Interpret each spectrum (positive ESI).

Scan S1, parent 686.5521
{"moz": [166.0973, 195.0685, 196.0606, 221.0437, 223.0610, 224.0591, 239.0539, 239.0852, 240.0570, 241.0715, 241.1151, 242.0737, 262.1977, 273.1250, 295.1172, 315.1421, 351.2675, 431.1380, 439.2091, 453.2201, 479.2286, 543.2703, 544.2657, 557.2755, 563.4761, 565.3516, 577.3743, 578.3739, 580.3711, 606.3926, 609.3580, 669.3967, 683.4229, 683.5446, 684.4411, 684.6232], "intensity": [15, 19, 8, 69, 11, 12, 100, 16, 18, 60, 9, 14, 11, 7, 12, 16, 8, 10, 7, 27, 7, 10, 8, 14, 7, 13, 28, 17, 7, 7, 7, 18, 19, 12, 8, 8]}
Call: Tentative composition C39H76NO8+. This scan alone may not settle the call. RT = 664 s

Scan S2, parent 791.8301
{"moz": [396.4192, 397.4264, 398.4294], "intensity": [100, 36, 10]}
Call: Tentative composition C52H107N2O2+. This scan alone may not settle the call. RT = 648 s

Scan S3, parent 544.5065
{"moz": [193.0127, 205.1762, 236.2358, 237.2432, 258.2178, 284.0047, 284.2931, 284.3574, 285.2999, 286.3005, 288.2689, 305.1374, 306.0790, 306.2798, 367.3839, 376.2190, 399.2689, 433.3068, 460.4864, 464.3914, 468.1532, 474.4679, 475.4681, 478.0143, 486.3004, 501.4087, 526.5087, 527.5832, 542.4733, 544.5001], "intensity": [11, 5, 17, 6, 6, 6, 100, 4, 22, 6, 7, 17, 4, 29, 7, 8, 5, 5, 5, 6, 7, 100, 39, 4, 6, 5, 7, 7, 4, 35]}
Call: Tentative composition C36H66NO2+. This scan alone may not settle the call. RT = 651 s

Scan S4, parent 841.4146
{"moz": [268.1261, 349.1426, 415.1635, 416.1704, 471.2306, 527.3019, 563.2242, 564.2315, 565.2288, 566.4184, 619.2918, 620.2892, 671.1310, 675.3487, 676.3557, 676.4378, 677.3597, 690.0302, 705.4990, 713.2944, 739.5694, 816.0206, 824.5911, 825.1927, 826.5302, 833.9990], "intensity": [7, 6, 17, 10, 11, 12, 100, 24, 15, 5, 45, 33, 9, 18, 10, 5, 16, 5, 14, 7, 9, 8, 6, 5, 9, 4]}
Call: Tentative composition C49H61O12+. This scan alone may not settle the call. RT = 647 s

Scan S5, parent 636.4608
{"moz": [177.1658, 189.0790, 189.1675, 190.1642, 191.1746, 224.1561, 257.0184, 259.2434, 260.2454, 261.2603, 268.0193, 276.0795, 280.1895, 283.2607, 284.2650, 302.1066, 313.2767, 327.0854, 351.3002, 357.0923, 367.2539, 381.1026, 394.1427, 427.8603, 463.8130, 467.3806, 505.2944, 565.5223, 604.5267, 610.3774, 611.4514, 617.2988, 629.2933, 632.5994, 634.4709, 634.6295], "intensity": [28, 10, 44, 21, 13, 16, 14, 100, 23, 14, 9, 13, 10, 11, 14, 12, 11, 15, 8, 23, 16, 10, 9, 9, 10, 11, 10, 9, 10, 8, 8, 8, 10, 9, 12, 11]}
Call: Tentative composition C40H62NO5+. This scan alone may not settle the call. Some main peaks are unassigned, so the spectrum may be mixed. RT = 671 s

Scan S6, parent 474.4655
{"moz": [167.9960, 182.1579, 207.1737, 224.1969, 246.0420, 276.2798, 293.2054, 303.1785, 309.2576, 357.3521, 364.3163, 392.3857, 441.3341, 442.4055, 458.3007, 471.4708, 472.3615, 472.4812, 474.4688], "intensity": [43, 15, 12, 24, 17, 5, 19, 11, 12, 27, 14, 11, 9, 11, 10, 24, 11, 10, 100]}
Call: Tentative composition C32H60NO+. This scan alone may not settle the call. Some main peaks are unassigned, so the spectrum may be mixed. RT = 660 s

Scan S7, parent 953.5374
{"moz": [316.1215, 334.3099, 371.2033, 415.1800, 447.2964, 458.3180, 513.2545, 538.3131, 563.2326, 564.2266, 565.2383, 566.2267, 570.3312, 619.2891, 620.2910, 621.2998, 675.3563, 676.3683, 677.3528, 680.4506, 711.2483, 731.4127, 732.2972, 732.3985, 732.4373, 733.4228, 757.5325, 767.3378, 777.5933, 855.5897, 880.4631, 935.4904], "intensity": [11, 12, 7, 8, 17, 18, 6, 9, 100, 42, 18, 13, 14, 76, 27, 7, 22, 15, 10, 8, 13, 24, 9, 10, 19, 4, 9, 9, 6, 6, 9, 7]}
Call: Tentative composition C56H74N4NaO8+. This ion alone may not settle the call. RT = 648 s

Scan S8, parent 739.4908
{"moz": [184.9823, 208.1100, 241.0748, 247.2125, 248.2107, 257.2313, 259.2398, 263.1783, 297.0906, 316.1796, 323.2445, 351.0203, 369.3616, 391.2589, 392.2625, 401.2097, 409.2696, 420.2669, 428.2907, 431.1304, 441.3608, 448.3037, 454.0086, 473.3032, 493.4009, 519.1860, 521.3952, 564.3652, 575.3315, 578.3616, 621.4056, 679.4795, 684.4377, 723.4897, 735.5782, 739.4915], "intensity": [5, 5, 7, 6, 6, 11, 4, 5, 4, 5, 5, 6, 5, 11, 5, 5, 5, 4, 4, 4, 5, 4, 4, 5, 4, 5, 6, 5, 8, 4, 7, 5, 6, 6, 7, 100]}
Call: Tentative composition C41H72O9P+. This ion alone may not settle the call. RT = 660 s

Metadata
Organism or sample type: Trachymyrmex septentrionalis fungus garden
Acquired on: maXis
Material: fungus garden
Method: C18 reversed phase, ESI, maXis Q-TOF
Extract: dichloromethane/methanol
Title: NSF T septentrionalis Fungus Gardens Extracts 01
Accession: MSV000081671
